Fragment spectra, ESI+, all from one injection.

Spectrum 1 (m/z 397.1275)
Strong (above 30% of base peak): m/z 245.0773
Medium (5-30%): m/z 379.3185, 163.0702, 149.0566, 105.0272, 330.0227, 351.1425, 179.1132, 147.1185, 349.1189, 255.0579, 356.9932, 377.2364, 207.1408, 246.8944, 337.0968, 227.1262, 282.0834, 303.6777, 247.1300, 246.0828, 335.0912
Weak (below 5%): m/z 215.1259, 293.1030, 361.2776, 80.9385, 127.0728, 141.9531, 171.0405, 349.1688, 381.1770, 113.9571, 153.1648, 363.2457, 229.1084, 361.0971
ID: Best ion formula, uncertain: C20H22NaO7+. This scan alone may not settle the call. Confidence 0.76. Retention time: 4.3 min.

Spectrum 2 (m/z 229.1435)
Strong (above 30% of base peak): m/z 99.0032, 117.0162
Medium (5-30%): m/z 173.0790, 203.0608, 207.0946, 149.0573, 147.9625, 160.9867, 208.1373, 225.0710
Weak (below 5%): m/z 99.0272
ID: Ion formula C12H21O4+; adduct and structure open. This scan alone may not settle the call. Much of the strong signal is not assigned to this ion. Retention time: 4.3 min.

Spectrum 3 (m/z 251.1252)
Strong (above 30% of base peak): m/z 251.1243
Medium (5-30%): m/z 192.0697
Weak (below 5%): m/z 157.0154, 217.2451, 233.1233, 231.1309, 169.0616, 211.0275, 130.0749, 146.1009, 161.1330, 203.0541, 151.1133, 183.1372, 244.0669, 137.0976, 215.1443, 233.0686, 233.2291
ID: Best ion formula, uncertain: C12H20NaO4+. This scan alone may not settle the call. Retention time: 4.3 min.

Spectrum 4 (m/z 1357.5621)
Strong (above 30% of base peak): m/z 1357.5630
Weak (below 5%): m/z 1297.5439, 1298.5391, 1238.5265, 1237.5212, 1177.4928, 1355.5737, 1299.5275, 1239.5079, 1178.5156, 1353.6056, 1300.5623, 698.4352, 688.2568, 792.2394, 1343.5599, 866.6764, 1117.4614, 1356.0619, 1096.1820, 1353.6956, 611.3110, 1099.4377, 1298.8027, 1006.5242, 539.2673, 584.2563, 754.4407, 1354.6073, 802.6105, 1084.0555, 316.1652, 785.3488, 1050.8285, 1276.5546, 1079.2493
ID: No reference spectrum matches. No formula scored well. Precursor loses C2H4O2 to 1297.5439, C6H12O6 to 1177.4928. Retention time: 4.3 min.

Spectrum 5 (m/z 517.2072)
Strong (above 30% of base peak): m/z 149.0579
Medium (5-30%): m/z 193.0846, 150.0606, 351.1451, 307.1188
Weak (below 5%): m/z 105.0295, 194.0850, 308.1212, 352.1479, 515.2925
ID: Best ion formula, uncertain: C27H33O10+. Class: Benzene and substituted derivatives. Confidence 0.90. Retention time: 4.4 min.
Possible structures for C27H32O10 [M+H]+ (probability): O=C(CCCC(=O)OCCOCCOC(=O)c1ccccc1)OCCOCCOC(=O)c1ccccc1 (in silico) 0.15; CC(C)(C(=O)OCCOCCOC(=O)c1ccccc1)C(=O)OCCOCCOC(=O)c1ccccc1 (in silico) 0.03; something else 0.82

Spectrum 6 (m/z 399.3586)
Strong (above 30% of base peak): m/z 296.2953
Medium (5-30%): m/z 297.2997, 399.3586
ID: [M+H]+ of C23H46N2O3; probably pendecamaine, CCCCCCCCCCCCCCCC(=O)NCCC[N+](C)(C)CC(=O)[O-] or a near isomer. Class: Carboxylic acids and derivatives. Confidence 0.80. Retention time: 4.4 min.
Possible structures for C23H46N2O3 [M+H]+ (probability): pendecamaine, CCCCCCCCCCCCCCCC(=O)NCCC[N+](C)(C)CC(=O)[O-] 0.80; something else 0.20

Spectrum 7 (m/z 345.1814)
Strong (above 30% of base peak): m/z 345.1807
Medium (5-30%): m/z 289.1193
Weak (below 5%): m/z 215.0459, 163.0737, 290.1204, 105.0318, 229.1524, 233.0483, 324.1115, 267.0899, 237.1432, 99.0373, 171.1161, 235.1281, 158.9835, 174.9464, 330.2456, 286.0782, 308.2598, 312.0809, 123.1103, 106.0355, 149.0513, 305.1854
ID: Likely formula C19H24N2O4 ([M+H]+, ion C19H25N2O4+). This scan alone may not settle the call. Confidence 0.73. Retention time: 4.4 min.

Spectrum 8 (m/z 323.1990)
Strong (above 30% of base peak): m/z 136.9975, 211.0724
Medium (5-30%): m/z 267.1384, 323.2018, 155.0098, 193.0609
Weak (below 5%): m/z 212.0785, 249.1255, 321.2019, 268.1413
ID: Likely butyl 3-dibutoxyphosphorylpropanoate, CCCCOC(=O)CCP(=O)(OCCCC)OCCCC (C15H31O5P, [M+H]+). Class: Organic phosphonic acids and derivatives. Confidence 0.72. Retention time: 4.4 min.
Possible structures for C15H31O5P [M+H]+ (probability): butyl 3-dibutoxyphosphorylpropanoate, CCCCOC(=O)CCP(=O)(OCCCC)OCCCC 0.72; something else 0.28

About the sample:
Source: Homo sapiens
Acquired on: maXis
Sample: material: skin; clinical group: healthy
Data set: DrugMetabolism
MassIVE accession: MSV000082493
